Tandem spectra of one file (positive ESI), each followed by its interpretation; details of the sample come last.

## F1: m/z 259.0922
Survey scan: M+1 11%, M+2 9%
56.0496/6 = C3H6N+
84.0444/100 = C4H6NO+
130.0499/57 = C5H8NO3+
Call: The ion is C10H15N2O6+. Class: Carboxylic acids and derivatives. (p = 1.00). RT = 0.6 min Collision energy 60.

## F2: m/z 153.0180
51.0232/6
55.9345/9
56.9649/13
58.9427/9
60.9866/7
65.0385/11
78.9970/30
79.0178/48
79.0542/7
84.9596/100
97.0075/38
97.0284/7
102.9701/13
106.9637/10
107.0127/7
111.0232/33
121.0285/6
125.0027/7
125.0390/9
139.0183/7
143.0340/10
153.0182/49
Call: The ion is C7H5O4+. Much of the strong signal is not assigned to this ion. The spectrum may be mixed. RT = 1.6 min Collision energy 60.

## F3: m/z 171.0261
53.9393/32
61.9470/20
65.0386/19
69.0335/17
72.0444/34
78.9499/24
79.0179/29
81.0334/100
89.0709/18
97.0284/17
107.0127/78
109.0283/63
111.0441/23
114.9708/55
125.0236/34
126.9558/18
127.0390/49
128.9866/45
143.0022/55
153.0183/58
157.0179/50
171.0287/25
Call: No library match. No confident formula. Fragments with one fitting formula: 69.0335 C4H5O+. The spectrum may be mixed. RT = 1.1 min Collision energy 60.

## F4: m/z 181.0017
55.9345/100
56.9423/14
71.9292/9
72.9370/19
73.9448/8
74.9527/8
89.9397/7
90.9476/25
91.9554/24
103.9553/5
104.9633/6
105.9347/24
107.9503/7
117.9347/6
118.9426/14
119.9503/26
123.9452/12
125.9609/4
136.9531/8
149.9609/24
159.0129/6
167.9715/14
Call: Reads as inorganic or metal-containing ion. (p = 0.80) The spectrum may be mixed. RT = 1.5 min Collision energy 60.

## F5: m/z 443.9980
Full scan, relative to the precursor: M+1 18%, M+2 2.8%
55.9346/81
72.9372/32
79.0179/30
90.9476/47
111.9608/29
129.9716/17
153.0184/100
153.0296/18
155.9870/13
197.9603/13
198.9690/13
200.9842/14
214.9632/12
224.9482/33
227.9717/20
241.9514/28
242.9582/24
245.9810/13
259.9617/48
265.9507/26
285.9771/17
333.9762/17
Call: Reads as inorganic or metal-containing ion. (p = 0.80). RT = 1.2 min Collision energy 60.

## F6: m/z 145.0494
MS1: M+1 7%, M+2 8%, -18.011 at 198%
53.0387/15 = C4H5+ loss of C2H4O4
55.0180/16 = C3H3O+ loss of C3H6O3
55.9345/29
57.0336/17 = C3H5O+ loss of C3H4O3
62.9291/13
69.0335/47 = C4H5O+ loss of C2H4O3
71.0128/7 = C3H3O2+ loss of C3H6O2
71.0491/31 = C4H7O+ loss of C2H2O3
80.9450/25
81.0335/23 = C5H5O+ loss of CH2O2 + H2O
83.0127/9 = C4H3O2+ loss of C2H6O2
85.0283/51 = C4H5O2+ loss of C2H4O2
97.0283/20 = C5H5O2+ loss of CH4O2
98.9557/11
99.0440/73 = C5H7O2+ loss of CH2O2
114.9717/11
116.9661/35
121.9663/10
127.0389/25 = C6H7O3+ loss of H2O
128.9509/10
130.9818/100
145.0495/20 = C6H9O4+ (precursor)
Call: The ion is C6H9O4+. (p = 1.00). RT = 1.4 min Collision energy 60.

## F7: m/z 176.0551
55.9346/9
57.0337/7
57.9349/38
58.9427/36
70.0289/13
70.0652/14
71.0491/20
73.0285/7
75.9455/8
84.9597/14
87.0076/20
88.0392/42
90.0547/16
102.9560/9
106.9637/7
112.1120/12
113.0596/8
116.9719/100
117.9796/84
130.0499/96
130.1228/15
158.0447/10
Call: Ion formula probably C6H10NO5+. Much of the strong signal is not assigned to this ion. The spectrum may be mixed. RT = 0.8 min Collision energy 60.

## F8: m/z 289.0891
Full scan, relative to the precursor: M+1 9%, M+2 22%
69.0336/12 = C4H5O+
79.0546/10 = C6H7+
90.0381/11
97.0283/11 = C5H5O2+
123.0435/25 = C7H7O2+
127.0369/44 = C4H8NaO3+
139.0388/17 = C7H7O3+
140.9969/11
185.0416/24 = C6H10NaO5+
203.0526/100 = C6H12NaO6+ loss of C4H6O2
232.9765/17
237.9832/13
256.9009/16
261.1069/16
270.9130/17
289.0903/74 = C10H18NaO8+ (precursor)
Call: Likely formula C10H18O8 ([M+Na]+, ion C10H18NaO8+). A better scan would help confirm this. (p = 0.91). RT = 1.3 min Collision energy 60.
Structure candidates for C10H18O8 [M+Na]+, most likely first: CC(C)(OC1OC(CO)C(O)C(O)C1O)C(=O)O 0.42 | not listed 0.58

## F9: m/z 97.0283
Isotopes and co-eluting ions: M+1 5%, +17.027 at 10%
53.0023/3 = C3HO+ loss of C2H4O
55.0178/1
67.0542/1
69.0334/39 = C4H5O+ loss of CO
69.0698/1
70.0289/2
71.0127/7 = C3H3O2+ loss of C2H2
78.9969/1
79.0177/1
79.0543/2
97.0284/100 = C5H5O2+ (precursor)
Call: Likely formula C5H4O2 ([M+H]+, ion C5H5O2+). (p = 0.87). RT = 0.8 min Collision energy 60.
Structure candidates for C5H4O2 [M+H]+, most likely first: 4-Pyrone, O=c1ccocc1 0.10 | 2,5-dioxabicyclo[4.1.0]hepta-1(6),3-diene, C1=COC2=C(C2)O1 0.05 | not listed 0.85

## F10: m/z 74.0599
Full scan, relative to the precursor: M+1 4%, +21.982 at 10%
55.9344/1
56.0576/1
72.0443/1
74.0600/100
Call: Ion formula probably C3H8NO+. RT = 0.9 min Collision energy 60.

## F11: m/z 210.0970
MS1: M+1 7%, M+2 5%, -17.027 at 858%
55.0181/7 = C3H3O+
55.0543/18 = C4H7+
65.0385/25 = C5H5+
67.0542/32 = C5H7+
68.9971/7 = C3HO2+
69.0334/74 = C4H5O+
77.0386/7 = C6H5+
83.0490/100 = C5H7O+
85.0283/27 = C4H5O2+
87.0076/7 = C3H3O3+
87.0439/12 = C4H7O2+
93.0334/18 = C6H5O+
95.0491/94 = C6H7O+
97.0284/13 = C5H5O2+
105.0447/15
111.0440/90 = C6H7O2+ loss of CH9NO4
121.0283/15 = C7H5O2+ loss of H11NO4
129.0545/91 = C6H9O3+ loss of CH7NO3
139.0388/42 = C7H7O3+ loss of H9NO3
147.0651/74 = C6H11O4+ loss of CH5NO2
157.0495/45 = C7H9O4+ loss of 2 H2O + NH3
193.0708/41 = C7H13O6+ loss of NH3
Call: Tentatively Quinic acid, O=C(O)C1(O)CC(O)C(O)C(O)C1 or a related isomer (C7H12O6, [M+NH4]+). (p = 0.60). RT = 0.5 min Collision energy 60.
Structure candidates for C7H12O6 [M+NH4]+, most likely first: Quinic acid, O=C(O)C1(O)CC(O)C(O)C(O)C1 0.36 | 1,2,3,4-tetrahydroxycyclohexane-1-carboxylic acid, O=C(O)C1(O)CCC(O)C(O)C1O 0.04 | not listed 0.60

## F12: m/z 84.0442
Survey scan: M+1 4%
56.0496/41 = C3H6N+ loss of CO
84.0443/100 = C4H6NO+ (precursor)
Call: Likely formula C4H5NO ([M+H]+, ion C4H6NO+). A better scan would help confirm this. (p = 0.75). RT = 0.7 min Collision energy 60.

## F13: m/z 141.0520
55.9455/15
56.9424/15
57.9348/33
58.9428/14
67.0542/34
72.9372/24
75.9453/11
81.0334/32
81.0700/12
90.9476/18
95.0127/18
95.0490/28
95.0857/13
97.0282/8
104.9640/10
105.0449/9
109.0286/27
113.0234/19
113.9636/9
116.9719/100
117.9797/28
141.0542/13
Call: The ion is C5H10NaO3+. Another ion of the same compound would help confirm this. Much of the strong signal is not assigned to this ion. The spectrum may be mixed. RT = 1.8 min Collision energy 60.

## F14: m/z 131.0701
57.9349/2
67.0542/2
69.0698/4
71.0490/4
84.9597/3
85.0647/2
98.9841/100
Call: Likely formula C6H10O3 ([M+H]+, ion C6H11O3+). Much of the strong signal is not assigned to this ion. The spectrum may be mixed. RT = 1.3 min Collision energy 60.

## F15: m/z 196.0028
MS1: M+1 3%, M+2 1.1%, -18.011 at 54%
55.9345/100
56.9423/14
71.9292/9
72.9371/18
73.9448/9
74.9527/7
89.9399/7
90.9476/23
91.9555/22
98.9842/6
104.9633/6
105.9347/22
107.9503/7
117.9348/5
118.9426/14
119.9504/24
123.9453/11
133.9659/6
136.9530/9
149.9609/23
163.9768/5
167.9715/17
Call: Reads as inorganic or metal-containing ion. (p = 0.80). RT = 0.3 min Collision energy 60.

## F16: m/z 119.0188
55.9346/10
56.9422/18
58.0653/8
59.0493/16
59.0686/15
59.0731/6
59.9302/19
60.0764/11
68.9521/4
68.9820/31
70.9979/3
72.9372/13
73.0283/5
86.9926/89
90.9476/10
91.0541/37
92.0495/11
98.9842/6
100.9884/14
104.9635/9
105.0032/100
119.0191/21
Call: Probably not a sample metabolite as such: magnesium adduct ion, MgC2H7O4+. (p = 0.82) The spectrum may be mixed. RT = 2.0 min Collision energy 60.

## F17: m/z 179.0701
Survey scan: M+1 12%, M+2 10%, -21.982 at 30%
53.9393/5
55.9345/4
65.0386/19 = C5H5+
67.0542/3
69.0335/3
72.9373/3
73.0286/3
79.0543/5 = C6H7+
88.9521/3
90.9478/3
91.0541/100 = C7H7+ loss of C3H4O3
95.0493/5 = C6H7O+ loss of C4H4O2
105.0447/3
105.0700/3
117.9801/4
119.0491/70 = C8H7O+ loss of C2H4O2
136.0524/3
137.0602/5 = C8H9O2+ loss of C2H2O
147.0439/68 = C9H7O2+ loss of CH4O
151.0755/4
161.0594/3
179.0702/16 = C10H11O3+ (precursor)
Call: [M+H]+ of C10H10O3; best candidate, uncertain: Methyl 4-hydroxycinnamate, COC(=O)C=Cc1ccc(O)cc1. (p = 0.51). RT = 1.6 min Collision energy 60.
Structure candidates for C10H10O3 [M+H]+, most likely first: Methyl 4-hydroxycinnamate, COC(=O)C=Cc1ccc(O)cc1 0.51 | not listed 0.49

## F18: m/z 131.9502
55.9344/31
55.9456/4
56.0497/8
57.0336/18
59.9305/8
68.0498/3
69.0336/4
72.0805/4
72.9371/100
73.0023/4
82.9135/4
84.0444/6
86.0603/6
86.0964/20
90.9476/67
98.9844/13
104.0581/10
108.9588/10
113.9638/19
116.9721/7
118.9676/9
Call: Reads as inorganic or metal-containing ion. (p = 0.80) The spectrum may be mixed. RT = 1.9 min Collision energy 60.

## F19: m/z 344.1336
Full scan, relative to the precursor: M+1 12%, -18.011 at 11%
69.0336/25 = C4H5O+
79.0179/18 = C5H3O+
87.0313/22
91.0542/82 = C7H7+
95.0491/86 = C6H7O+
97.0284/36 = C5H5O2+
105.0447/19
107.0490/89 = C7H7O+
112.0393/23 = C5H6NO2+
119.0492/85 = C8H7O+
121.0647/29 = C8H9O+
123.0439/100 = C7H7O2+
136.0755/61 = C8H10NO+
146.0599/29 = C9H8NO+
147.0441/29 = C9H7O2+
148.0756/69 = C9H10NO+
153.0181/65 = C7H5O4+
165.0548/46 = C9H9O3+
182.0811/33 = C9H12NO3+
280.1177/75 = C14H18NO5+ loss of CH2O2 + H2O
308.1126/71 = C15H18NO6+ loss of 2 H2O
326.1225/46 = C15H20NO7+ loss of H2O
Call: Likely N-Fructosyl tyrosine, O=C(O)C(Cc1ccc(O)cc1)NCC1(O)OC(CO)C(O)C1O or a close isomer (C15H21NO8, [M+H]+). Class: Carboxylic acids and derivatives. (p = 0.73). RT = 0.7 min Collision energy 60.
Structure candidates for C15H21NO8 [M+H]+, most likely first: N-Fructosyl tyrosine, O=C(O)C(Cc1ccc(O)cc1)NCC1(O)OC(CO)C(O)C1O 0.24 | N-(1-deoxy-fructopyranos-1-yl)-tyrosine betaine, O=C(O)C(Cc1ccc(O)cc1)NCC1(O)OCC(O)C(O)C1O 0.09 | O=C(O)C(Cc1ccc(O)cc1)NC1(CO)OC(CO)C(O)C1O 0.03 | not listed 0.64

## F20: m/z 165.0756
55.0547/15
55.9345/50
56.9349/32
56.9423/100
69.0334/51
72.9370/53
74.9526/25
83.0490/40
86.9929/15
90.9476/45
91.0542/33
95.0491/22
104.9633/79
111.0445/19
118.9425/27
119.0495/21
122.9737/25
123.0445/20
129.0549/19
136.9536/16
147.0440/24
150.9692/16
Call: Likely formula C6H12O5 ([M+H]+, ion C6H13O5+). Much of the strong signal is not assigned to this ion. The spectrum may be mixed. RT = 1.2 min Collision energy 60.

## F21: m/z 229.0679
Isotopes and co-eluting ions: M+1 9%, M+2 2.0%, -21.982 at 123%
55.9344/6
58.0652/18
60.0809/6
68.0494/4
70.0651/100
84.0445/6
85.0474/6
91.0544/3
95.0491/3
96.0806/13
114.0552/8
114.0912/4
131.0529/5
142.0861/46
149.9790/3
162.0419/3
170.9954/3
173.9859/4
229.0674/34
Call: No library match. No confident formula. Fragments with one fitting formula: 84.0445 C4H6NO+, 70.0651 C4H8N+, 58.0652 C3H8N+. RT = 0.7 min Collision energy 60.

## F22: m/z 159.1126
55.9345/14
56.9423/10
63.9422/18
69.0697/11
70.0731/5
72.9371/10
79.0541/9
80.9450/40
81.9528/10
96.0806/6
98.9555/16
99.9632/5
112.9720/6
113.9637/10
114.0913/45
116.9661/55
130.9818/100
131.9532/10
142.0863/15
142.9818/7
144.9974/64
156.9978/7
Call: Ion formula probably C7H15N2O2+. A better scan would help confirm this. Much of the strong signal is not assigned to this ion. The spectrum may be mixed. RT = 1.5 min Collision energy 60.

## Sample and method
Organism or sample type: Quercus ilex
Mass spectrometer: Thermo Q Exactive Orbitrap
Study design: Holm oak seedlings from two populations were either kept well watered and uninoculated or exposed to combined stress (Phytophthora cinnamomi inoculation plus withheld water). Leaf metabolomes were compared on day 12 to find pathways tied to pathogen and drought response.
Run details: time: day 12; method: positive mode; treatment: combined stress (P. cinnamomi inoculation plus drought); material: leaf; chromatography: Reversed phase; ACQUITY UPLC BEH C18 (100 x 2.1mm,1.7um)
Project: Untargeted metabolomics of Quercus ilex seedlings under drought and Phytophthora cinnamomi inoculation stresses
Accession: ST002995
